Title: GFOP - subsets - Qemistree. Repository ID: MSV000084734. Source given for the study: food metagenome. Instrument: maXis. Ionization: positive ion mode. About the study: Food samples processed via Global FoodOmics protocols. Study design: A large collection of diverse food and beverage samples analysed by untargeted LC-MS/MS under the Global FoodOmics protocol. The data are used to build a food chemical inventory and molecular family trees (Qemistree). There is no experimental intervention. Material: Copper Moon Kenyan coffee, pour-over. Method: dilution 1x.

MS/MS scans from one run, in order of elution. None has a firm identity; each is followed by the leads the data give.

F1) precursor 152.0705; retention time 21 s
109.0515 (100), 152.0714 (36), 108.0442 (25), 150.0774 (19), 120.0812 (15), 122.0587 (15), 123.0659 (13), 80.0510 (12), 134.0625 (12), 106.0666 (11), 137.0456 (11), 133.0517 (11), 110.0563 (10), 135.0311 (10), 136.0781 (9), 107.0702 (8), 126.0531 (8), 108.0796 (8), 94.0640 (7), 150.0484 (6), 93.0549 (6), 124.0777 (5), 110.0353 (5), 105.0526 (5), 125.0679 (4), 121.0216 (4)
The ion is C8H10NO2+. This scan alone may not settle the call.
Peak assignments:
- m/z 108.0442 C6H6NO+ (C2H4O lost)
- m/z 109.0515 C6H7NO+•
- m/z 133.0517 C8H7NO+•
- m/z 152.0714 precursor

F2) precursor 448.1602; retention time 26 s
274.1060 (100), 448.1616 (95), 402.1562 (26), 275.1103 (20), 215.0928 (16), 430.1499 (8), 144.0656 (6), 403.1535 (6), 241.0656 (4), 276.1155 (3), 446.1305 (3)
Neutral losses: CH2O2 to 402.1562. Fragments with one fitting formula: 144.0656 C6H10NO3+. Formula: undetermined. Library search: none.

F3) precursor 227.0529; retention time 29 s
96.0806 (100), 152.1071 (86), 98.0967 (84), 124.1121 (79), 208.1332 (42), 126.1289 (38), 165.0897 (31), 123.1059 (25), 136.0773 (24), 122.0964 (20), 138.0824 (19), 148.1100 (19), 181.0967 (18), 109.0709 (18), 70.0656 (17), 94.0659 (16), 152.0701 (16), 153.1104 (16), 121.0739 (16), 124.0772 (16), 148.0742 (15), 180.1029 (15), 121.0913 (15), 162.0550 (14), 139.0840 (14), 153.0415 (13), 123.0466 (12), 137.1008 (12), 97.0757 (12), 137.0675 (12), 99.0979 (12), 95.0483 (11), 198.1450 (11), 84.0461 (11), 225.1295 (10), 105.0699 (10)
Formula: undetermined. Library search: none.

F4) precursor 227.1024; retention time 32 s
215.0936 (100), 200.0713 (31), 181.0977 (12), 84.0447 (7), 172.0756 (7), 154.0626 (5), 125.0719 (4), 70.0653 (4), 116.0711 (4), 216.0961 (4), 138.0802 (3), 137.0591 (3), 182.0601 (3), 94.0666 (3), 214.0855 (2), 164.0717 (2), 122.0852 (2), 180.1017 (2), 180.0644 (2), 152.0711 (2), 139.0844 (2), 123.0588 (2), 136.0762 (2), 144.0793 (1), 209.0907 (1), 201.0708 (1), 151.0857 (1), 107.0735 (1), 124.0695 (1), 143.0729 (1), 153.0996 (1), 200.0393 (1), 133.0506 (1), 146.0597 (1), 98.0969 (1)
The ion is C10H15N2O4+. This scan alone may not settle the call. Some main peaks are unassigned, so the spectrum may be mixed.

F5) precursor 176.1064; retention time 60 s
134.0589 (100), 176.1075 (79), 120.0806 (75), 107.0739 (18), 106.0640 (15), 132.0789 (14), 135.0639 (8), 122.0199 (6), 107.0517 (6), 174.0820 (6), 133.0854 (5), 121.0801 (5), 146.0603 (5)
Ion formula probably C11H14NO+. The call may need more than this one scan.

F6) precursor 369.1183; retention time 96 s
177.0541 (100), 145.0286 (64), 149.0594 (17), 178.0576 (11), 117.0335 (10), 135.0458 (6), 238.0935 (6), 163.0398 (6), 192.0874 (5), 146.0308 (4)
Tentatively 3-O-Feruloylquinic acid, COc1cc(C=CC(=O)OC2CC(O)(C(=O)O)CC(O)C2O)ccc1O (C17H20O9, [M+H]+).
Structure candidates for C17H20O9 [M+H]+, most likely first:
- 55% 3-O-Feruloylquinic acid, COc1cc(C=CC(=O)OC2CC(O)(C(=O)O)CC(O)C2O)ccc1O
- 8% COc1ccc(C=CC(=O)OC2CC(O)(C(=O)O)CC(O)C2O)cc1O
- 4% 4-Feruloylquinic acid, COc1cc(C=CC(=O)OC2C(O)CC(O)(C(=O)O)CC2O)ccc1O
- 33% other
Peak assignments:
- m/z 117.0335 C8H5O+
- m/z 145.0286 C9H5O2+
- m/z 149.0594 C9H9O2+
- m/z 163.0398 C9H7O3+
- m/z 177.0541 C10H9O3+

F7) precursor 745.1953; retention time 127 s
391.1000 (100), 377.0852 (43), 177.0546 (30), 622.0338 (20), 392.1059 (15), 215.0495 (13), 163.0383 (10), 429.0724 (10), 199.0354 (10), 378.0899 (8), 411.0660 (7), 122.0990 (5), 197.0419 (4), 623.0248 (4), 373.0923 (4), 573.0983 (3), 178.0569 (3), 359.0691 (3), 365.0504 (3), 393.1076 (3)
Likely formula C33H38O18 ([M+Na]+, ion C33H38NaO18+). Class: Organooxygen compounds.
Peak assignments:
- m/z 163.0383 C9H7O3+
- m/z 177.0546 C10H9O3+
- m/z 197.0419 C7H10NaO5+
- m/z 199.0354 C10H8NaO3+
- m/z 411.0660 C19H16NaO9+
- m/z 429.0724 C10H21O18+

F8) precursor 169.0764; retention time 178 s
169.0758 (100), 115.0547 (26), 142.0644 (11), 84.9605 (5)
Tentatively Norharman, c1ccc2c(c1)[nH]c1cnccc12 (C11H8N2, [M+H]+).
Structure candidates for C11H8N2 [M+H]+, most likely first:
- 53% Norharman, c1ccc2c(c1)[nH]c1cnccc12
- 4% 5-Carboline, c1ccc2c(c1)[nH]c1ccncc12
- 43% other
Peak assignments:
- m/z 115.0547 C9H7+ (C2H2N2 lost)
- m/z 142.0644 C10H8N+ (HCN lost)
- m/z 169.0758 precursor

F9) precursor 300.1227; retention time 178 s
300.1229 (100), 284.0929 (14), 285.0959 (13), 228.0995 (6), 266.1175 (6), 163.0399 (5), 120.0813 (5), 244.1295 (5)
Ion formula probably C17H18NO4+. The call may need more than this one scan.

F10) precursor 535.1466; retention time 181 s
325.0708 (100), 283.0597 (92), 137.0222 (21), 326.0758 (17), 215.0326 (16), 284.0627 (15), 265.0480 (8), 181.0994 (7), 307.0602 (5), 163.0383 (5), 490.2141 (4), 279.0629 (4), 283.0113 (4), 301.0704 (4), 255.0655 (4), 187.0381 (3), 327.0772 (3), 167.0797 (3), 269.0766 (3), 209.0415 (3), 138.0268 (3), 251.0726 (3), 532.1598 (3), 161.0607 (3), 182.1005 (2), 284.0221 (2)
Ion formula probably C25H27O13+.
Peak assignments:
- m/z 137.0222 C7H5O3+
- m/z 163.0383 C9H7O3+
- m/z 215.0326 C12H7O4+
- m/z 265.0480 C16H9O4+
- m/z 283.0597 C16H11O5+
- m/z 307.0602 C18H11O5+
- m/z 325.0708 C18H13O6+

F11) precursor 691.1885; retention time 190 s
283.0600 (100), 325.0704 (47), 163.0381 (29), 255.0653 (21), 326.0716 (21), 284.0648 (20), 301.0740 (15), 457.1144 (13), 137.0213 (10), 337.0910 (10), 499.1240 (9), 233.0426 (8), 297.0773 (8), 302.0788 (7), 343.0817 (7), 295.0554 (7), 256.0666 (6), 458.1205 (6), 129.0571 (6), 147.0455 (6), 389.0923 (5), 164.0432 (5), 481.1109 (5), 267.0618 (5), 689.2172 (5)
Ion formula probably C32H35O17+.
Peak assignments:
- m/z 163.0381 C9H7O3+
- m/z 255.0653 C15H11O4+
- m/z 283.0600 C16H11O5+
- m/z 325.0704 C18H13O6+
- m/z 337.0910 C16H17O8+
- m/z 343.0817 C18H15O7+
- m/z 389.0923 C12H21O14+
- m/z 457.1144 C23H21O10+
- m/z 481.1109 C25H21O10+
- m/z 499.1240 C25H23O11+

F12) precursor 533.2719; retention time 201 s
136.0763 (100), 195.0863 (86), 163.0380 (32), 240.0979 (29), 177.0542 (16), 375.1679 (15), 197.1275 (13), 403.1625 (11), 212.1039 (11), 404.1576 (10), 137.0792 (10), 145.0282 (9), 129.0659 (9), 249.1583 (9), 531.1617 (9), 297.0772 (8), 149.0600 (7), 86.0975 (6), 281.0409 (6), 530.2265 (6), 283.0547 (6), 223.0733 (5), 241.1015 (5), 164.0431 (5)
Ion formula probably C25H37N6O7+.
Peak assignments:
- m/z 129.0659 C5H9N2O2+
- m/z 136.0763 C8H10NO+
- m/z 145.0282 C9H5O2+
- m/z 149.0600 C9H9O2+
- m/z 163.0380 C9H7O3+
- m/z 177.0542 C10H9O3+
- m/z 197.1275 C10H17N2O2+
- m/z 223.0733 C11H7N6+
- m/z 240.0979 C10H14N3O4+
- m/z 297.0772 C17H13O5+

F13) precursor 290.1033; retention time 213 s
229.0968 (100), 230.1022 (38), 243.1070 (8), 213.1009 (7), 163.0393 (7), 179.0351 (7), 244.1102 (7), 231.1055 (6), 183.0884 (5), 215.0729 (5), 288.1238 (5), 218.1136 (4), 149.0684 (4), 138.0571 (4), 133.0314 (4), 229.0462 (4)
Likely calcium adduct ion: CaC10H19N4O2Na+.

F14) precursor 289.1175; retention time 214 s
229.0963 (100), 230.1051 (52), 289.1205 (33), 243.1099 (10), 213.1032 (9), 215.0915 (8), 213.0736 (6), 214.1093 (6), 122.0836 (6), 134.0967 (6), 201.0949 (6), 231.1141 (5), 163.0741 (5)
Likely formula C15H16N2O4 ([M+H]+, ion C15H17N2O4+).
Peak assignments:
- m/z 134.0967 C9H12N+
- m/z 213.1032 C13H13N2O+ (C2H4O3 lost)
- m/z 229.0963 C13H13N2O2+ (C2H4O2 lost)
- m/z 230.1051 C13H14N2O2+•
- m/z 289.1205 precursor

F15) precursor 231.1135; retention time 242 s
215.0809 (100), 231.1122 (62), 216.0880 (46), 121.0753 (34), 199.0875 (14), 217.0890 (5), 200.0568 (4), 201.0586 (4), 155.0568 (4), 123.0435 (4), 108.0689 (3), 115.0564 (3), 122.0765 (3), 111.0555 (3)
Ion formula probably C13H15N2O2+.
Peak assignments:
- m/z 121.0753 C7H9N2+
- m/z 199.0875 C12H11N2O+ (CH4O lost)
- m/z 215.0809 C12H11N2O2+ (CH4 lost)
- m/z 216.0880 C12H12N2O2+•
- m/z 231.1122 precursor
